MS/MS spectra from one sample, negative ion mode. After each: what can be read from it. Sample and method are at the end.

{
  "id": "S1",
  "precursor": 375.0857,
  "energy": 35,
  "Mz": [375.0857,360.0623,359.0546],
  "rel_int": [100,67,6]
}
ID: C22H15O6-; most likely C22H16O6 as [M-H]-. No structure assigned. Confidence 0.84. Eluted at 2.3 min.
Peak assignments: 359.0546: C21H11O6- | 360.0623: C21H12O6-• | 375.0857: C22H15O6- precursor

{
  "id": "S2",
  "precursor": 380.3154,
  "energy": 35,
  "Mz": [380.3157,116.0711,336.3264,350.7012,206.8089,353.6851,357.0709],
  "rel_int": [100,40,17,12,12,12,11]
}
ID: Tentatively the lipid FA 18:1 amide of valine (C23H43NO3, [M-H]-). Confidence 0.51. Eluted at 2.3 min.
Peak assignments: 116.0711: C5H10NO2- | 336.3264: C22H42NO- | 380.3157: C23H42NO3- precursor

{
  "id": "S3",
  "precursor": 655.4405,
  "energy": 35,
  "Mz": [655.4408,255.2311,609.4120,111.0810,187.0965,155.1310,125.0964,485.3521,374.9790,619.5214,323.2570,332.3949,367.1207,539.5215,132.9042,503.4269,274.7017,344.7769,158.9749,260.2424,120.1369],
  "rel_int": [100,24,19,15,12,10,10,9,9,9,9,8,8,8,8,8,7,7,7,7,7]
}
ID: Composition C36H63O10-; not identified further. This scan alone may not settle the call. Eluted at 2.3 min.

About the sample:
Sample origin: Homo sapiens
Instrument: Obitrap ID-X Tribrid
Method: HILIC, negative ESI, metabolomics
Clinical group: deceased body donor
Decomposition stage: Skeletonised
Time: 872 days post-mortem
Material: tibial bone
Dataset: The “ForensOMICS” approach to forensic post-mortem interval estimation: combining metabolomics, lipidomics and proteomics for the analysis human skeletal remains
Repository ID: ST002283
